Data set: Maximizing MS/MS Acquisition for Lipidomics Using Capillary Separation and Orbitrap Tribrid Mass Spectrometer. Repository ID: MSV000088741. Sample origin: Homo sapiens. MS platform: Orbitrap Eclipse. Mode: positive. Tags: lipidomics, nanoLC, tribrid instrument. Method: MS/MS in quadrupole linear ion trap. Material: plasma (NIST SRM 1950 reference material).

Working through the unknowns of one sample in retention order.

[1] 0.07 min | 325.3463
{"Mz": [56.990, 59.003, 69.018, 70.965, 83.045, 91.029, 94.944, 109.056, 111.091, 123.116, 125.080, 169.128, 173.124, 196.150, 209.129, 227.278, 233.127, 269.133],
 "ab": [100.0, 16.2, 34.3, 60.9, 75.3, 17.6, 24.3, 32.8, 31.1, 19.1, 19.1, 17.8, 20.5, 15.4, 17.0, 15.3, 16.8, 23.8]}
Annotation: No formula scored well. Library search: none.

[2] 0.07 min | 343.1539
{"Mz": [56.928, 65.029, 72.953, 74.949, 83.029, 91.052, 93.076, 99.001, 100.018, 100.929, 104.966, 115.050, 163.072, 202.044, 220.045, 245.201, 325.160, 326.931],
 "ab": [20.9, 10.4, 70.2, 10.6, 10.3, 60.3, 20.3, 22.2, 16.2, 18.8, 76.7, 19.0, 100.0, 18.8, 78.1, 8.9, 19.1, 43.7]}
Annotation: Ion formula probably C20H23O5+. Some main peaks are unassigned, so the spectrum may be mixed.

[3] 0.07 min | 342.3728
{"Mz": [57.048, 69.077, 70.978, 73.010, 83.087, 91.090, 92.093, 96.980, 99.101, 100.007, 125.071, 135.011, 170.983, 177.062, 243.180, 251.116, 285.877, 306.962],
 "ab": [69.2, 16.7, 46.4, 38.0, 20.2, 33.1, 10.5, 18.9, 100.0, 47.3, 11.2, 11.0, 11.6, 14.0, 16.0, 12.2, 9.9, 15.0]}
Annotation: No formula scored well. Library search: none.

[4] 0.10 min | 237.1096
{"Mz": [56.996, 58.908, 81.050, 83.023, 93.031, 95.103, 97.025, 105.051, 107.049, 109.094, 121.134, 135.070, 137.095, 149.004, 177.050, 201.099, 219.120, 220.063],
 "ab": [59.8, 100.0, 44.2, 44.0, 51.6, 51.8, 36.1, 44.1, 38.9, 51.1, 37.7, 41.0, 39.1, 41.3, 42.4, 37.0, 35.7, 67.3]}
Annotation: No formula scored well. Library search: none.

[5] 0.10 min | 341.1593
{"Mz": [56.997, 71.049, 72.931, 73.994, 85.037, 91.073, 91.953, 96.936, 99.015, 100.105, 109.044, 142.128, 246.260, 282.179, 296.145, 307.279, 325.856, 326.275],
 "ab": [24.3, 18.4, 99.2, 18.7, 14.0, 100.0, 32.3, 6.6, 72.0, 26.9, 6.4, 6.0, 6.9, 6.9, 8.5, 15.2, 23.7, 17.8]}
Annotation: No formula scored well. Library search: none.

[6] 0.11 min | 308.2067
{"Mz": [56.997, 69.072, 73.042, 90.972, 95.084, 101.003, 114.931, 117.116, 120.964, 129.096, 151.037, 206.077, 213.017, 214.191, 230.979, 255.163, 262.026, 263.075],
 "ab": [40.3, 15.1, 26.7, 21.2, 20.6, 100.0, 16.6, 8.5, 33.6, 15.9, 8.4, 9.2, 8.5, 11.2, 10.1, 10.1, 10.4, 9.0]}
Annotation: No formula scored well. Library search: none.

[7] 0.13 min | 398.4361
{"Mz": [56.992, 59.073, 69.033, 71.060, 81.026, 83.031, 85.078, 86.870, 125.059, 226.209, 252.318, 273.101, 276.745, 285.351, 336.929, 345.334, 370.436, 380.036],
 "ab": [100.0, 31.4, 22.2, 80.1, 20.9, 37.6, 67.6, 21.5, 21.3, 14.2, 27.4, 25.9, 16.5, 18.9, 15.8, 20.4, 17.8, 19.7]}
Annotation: No formula scored well. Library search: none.

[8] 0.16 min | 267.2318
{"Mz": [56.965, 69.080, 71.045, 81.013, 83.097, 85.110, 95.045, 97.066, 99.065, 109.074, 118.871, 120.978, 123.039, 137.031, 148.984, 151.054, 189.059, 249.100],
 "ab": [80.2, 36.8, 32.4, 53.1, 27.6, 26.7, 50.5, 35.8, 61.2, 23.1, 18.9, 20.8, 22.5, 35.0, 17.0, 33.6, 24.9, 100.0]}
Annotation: Ion formula probably C17H31O2+. Some main peaks are unassigned, so the spectrum may be mixed.
